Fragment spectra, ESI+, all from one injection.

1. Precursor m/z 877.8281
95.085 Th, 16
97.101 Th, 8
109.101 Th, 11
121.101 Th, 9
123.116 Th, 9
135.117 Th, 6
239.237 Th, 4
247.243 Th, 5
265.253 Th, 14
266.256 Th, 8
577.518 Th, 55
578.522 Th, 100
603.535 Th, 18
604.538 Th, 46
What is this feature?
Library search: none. Formula: undetermined. Fragments with one fitting formula: 135.117 C10H15+, 123.116 C9H15+, 121.101 C9H13+, 109.101 C8H13+, 97.101 C7H13+, 95.085 C7H11+. Retention 72.6 min.

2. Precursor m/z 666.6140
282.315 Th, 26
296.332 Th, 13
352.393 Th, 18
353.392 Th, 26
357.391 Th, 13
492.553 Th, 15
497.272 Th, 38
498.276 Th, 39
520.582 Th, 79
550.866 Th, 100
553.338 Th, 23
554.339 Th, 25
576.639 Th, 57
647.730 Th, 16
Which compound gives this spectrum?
Composition C45H80NO2+; not identified further. A better scan would help confirm this. Retention 72.7 min.

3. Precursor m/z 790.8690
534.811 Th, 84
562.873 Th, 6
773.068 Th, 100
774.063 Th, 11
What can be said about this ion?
Best ion formula, uncertain: C54H112NO+. A better scan would help confirm this. Retention 72.6 min.

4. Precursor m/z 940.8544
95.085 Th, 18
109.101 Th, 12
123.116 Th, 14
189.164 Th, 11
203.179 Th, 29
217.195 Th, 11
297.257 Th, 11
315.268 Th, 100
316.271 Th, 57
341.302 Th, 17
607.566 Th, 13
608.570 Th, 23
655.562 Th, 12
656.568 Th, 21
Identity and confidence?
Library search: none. Formula: undetermined. Fragments with one fitting formula: 123.116 C9H15+, 109.101 C8H13+, 95.085 C7H11+. Retention 72.4 min.

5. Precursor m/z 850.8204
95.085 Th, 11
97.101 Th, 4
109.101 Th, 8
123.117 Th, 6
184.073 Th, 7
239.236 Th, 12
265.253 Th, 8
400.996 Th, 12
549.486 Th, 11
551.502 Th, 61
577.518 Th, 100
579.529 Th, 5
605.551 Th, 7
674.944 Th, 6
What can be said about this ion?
Best ion formula, uncertain: C54H108NO5+. A better scan would help confirm this. Some main peaks are unassigned, so the spectrum may be mixed. Retention 72.7 min.

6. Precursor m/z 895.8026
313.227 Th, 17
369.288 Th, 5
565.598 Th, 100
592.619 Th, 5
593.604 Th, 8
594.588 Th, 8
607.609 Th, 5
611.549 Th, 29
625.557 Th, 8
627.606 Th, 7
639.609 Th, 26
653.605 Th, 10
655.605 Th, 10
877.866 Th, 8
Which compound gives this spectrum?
Composition C59H107O5+; not identified further. A better scan would help confirm this. Some main peaks are unassigned, so the spectrum may be mixed. Retention 72.4 min.

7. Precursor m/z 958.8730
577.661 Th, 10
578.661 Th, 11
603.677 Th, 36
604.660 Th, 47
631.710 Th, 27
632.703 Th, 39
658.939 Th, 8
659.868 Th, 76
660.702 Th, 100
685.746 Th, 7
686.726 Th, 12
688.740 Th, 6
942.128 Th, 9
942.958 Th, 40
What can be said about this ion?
Best ion formula, uncertain: C61H116NO6+. (p = 0.75). Retention 72.5 min.
Peak assignments: 660.702 C45H90NO+; 632.703 C44H90N+; 631.710 C45H91+; 603.677 C43H87+; 578.661 C40H84N+

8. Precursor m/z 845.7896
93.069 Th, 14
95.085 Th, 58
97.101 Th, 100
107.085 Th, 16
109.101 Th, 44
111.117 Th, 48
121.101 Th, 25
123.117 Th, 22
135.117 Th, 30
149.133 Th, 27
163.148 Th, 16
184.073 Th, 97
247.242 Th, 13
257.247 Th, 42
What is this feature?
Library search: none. Formula: undetermined. Fragments with one fitting formula: 163.148 C12H19+, 149.133 C11H17+, 135.117 C10H15+, 123.117 C9H15+, 121.101 C9H13+, 111.117 C8H15+, 109.101 C8H13+, 107.085 C8H11+, 97.101 C7H13+, 95.085 C7H11+, 93.069 C7H9+. Retention 72.5 min.

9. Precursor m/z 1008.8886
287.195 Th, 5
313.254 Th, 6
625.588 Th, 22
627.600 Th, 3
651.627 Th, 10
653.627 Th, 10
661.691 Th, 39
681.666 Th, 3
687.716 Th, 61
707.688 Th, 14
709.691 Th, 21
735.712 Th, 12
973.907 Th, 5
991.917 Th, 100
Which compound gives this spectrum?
Best ion formula, uncertain: C65H118NO6+. A better scan would help confirm this. Retention 72.6 min.

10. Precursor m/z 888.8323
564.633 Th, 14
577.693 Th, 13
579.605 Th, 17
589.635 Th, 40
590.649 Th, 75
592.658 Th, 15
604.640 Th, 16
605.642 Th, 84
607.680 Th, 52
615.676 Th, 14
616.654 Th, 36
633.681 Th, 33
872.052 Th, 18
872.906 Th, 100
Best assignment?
Best ion formula, uncertain: C57H110NO5+. A better scan would help confirm this. Retention 72.5 min.

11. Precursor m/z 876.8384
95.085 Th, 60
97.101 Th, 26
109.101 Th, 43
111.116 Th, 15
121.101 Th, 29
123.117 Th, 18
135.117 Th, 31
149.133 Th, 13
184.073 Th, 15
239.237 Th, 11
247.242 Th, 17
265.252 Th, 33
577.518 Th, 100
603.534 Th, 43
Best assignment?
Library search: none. Formula: undetermined. Fragments with one fitting formula: 149.133 C11H17+, 135.117 C10H15+, 123.117 C9H15+, 121.101 C9H13+, 111.116 C8H15+, 109.101 C8H13+, 97.101 C7H13+, 95.085 C7H11+. Retention 72.7 min.

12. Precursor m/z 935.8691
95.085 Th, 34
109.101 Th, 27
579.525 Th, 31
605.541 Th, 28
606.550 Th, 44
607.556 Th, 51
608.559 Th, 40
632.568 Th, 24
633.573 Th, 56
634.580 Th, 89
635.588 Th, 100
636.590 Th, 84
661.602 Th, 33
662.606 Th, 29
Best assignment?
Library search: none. Formula: undetermined. Fragments with one fitting formula: 109.101 C8H13+, 95.085 C7H11+. Retention 72.6 min.

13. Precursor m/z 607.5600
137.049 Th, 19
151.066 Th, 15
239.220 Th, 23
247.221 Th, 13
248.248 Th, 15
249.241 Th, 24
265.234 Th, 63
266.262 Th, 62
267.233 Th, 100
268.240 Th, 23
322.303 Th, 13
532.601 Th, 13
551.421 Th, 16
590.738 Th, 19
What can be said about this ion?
Best ion formula, uncertain: C39H75O4+. A better scan would help confirm this. Retention 72.7 min.

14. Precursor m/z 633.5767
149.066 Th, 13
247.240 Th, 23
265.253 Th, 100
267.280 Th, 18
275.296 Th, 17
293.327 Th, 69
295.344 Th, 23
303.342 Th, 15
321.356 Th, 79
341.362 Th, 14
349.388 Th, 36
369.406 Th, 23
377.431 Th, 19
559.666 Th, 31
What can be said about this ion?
Best ion formula, uncertain: C41H77O4+. A better scan would help confirm this. Retention 72.6 min.

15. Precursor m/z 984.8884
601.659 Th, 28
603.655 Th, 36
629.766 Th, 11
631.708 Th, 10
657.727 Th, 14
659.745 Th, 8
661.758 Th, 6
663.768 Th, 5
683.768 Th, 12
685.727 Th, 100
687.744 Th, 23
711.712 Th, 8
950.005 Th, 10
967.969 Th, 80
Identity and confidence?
Best ion formula, uncertain: C63H118NO6+. Retention 72.7 min.

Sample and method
Species: Homo sapiens
Instrument: LTQ Orbitrap Velos
Preparation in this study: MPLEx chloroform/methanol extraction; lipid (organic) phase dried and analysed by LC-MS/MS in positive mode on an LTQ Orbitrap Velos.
Treatment: icMERS-CoV infection
Method: lipidomics, positive mode
Time: 12 hours
Material: Calu-3 2B4 cells
Data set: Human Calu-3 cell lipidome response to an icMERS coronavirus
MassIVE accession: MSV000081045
